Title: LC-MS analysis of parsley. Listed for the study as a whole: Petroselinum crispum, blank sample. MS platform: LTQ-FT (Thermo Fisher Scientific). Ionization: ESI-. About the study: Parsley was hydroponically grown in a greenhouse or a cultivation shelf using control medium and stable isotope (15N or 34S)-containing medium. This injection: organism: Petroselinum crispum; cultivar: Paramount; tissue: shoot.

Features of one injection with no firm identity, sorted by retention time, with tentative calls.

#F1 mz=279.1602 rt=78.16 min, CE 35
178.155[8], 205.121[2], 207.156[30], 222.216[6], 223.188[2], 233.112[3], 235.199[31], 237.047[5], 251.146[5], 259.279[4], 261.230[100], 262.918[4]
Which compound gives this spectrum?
Best ion formula, uncertain: C16H23O4-. This scan alone may not settle the call. Some main peaks are unassigned, so the spectrum may be mixed. The spectrum may be mixed.

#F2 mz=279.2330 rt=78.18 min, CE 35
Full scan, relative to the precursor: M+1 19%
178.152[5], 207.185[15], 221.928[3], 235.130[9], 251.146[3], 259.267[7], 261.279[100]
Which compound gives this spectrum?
Best ion formula, uncertain: C18H31O2-. Some main peaks are unassigned, so the spectrum may be mixed.

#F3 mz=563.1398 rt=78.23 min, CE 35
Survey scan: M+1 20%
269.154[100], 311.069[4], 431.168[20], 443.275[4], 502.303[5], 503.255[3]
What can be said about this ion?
Ion C26H27O14-, likely [M-H]- of C26H28O14; structure open. This scan alone may not settle the call. Confidence 0.82.
Candidates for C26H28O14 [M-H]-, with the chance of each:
  Apiin, O=c1cc(-c2ccc(O)cc2)oc2cc(OC3OC(CO)C(O)C(O)C3OC3OCC(O)(CO)C3O)cc(O)c12 26%
  O=c1cc(-c2ccc(O)cc2)oc2cc(OC3OC(CO)C(OC4OCC(O)(CO)C4O)C(O)C3O)cc(O)c12 5%
  O=c1cc(-c2ccc(OC3OC(CO)C(OC4OC(CO)C(O)C4O)C(O)C3O)cc2)oc2cc(O)cc(O)c12 4%
  lucidin 3-O-beta-primveroside, O=C1c2ccccc2C(=O)c2c1cc(OC1OC(COC3OCC(O)C(O)C3O)C(O)C(O)C1O)c(CO)c2O 4%
  O=c1cc(-c2ccc(O)cc2)oc2cc(OC3OC(CO)C(O)C(O)C3OC3OCC(O)C(O)C3O)cc(O)c12 4%
  other 57%
Fragment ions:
  269.154 C18H21O2-

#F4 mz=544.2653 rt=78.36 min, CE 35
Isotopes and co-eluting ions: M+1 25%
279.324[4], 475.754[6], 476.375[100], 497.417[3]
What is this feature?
Best ion formula, uncertain: C24H44NNaO9P-. Another ion of the same compound would help confirm this. Some main peaks are unassigned, so the spectrum may be mixed.

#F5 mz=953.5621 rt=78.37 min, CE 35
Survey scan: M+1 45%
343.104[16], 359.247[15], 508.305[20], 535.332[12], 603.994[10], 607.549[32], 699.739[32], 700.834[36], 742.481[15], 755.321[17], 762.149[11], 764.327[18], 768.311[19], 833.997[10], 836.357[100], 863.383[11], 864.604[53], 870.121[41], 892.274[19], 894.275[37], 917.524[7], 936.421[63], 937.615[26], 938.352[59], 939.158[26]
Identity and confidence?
Best ion formula, uncertain: C46H87N2O14P2-. Another ion of the same compound would help confirm this. Some main peaks are unassigned, so the spectrum may be mixed.

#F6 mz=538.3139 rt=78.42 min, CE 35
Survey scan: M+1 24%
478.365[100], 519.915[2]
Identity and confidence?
Best ion formula, uncertain: C25H49NO9P-. This scan alone may not settle the call. Some main peaks are unassigned, so the spectrum may be mixed.

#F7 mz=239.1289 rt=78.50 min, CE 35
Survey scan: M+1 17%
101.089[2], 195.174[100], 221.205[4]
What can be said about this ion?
Best ion formula, uncertain: C13H19O4-. Some main peaks are unassigned, so the spectrum may be mixed.

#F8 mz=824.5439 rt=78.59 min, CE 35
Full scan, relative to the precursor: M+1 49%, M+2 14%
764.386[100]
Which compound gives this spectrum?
Best ion formula, uncertain: C45H79NO10P-. Some main peaks are unassigned, so the spectrum may be mixed.

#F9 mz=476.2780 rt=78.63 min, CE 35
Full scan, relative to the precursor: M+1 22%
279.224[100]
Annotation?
Best ion formula, uncertain: C23H43NO7P-. This scan alone may not settle the call. Confidence 0.70.

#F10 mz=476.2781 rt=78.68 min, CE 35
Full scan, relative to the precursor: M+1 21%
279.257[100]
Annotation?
Ion C23H43NO7P-, likely [M-H]- of C23H44NO7P; structure open. This scan alone may not settle the call. Confidence 0.78.

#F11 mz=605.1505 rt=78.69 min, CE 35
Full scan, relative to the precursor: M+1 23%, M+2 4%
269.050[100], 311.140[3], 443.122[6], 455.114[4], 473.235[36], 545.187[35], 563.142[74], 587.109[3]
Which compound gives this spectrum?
Best ion formula, uncertain: C28H29O15-. This scan alone may not settle the call. Confidence 0.70.
Fragment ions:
  269.050 C8H13O10-
  563.142 C26H27O14- loss of C2H2O

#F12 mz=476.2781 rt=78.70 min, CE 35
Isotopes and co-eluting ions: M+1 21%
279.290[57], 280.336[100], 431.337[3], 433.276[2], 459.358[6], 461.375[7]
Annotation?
Best ion formula, uncertain: C23H43NO7P-. This scan alone may not settle the call. Some main peaks are unassigned, so the spectrum may be mixed.

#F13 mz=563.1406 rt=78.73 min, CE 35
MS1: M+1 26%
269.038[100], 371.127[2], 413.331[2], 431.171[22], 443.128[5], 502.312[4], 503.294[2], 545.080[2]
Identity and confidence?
Composition C26H27O14-; not identified further. This scan alone may not settle the call.

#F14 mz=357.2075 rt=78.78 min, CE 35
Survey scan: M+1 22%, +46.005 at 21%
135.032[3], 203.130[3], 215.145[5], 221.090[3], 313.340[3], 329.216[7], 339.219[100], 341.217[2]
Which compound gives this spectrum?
Best ion formula, uncertain: C22H29O4-. This scan alone may not settle the call. Some main peaks are unassigned, so the spectrum may be mixed.

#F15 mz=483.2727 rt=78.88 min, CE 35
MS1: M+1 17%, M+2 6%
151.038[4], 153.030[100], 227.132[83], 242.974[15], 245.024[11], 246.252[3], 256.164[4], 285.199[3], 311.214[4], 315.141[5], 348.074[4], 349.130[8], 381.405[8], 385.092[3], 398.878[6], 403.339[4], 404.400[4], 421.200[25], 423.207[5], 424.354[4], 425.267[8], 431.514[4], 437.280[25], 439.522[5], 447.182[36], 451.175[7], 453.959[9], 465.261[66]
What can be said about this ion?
Best ion formula, uncertain: C22H44O9P-. This scan alone may not settle the call. Some main peaks are unassigned, so the spectrum may be mixed.

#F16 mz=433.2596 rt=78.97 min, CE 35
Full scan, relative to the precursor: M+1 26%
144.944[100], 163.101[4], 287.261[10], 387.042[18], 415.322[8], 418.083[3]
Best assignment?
Best ion formula, uncertain: C25H37O6-. This scan alone may not settle the call. Some main peaks are unassigned, so the spectrum may be mixed.

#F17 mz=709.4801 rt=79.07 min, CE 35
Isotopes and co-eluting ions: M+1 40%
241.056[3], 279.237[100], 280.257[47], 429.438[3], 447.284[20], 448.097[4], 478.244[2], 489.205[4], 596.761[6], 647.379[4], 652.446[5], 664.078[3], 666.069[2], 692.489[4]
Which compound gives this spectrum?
Best ion formula, uncertain: C40H70O8P-. This scan alone may not settle the call. Some main peaks are unassigned, so the spectrum may be mixed.

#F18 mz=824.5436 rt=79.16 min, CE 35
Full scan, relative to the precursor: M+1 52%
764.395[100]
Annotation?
Best ion formula, uncertain: C45H79NO10P-. Some main peaks are unassigned, so the spectrum may be mixed.

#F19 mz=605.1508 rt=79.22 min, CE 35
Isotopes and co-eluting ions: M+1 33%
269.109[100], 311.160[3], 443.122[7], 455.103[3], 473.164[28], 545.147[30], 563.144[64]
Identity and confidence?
Best ion formula, uncertain: C28H29O15-. This scan alone may not settle the call. Some main peaks are unassigned, so the spectrum may be mixed.
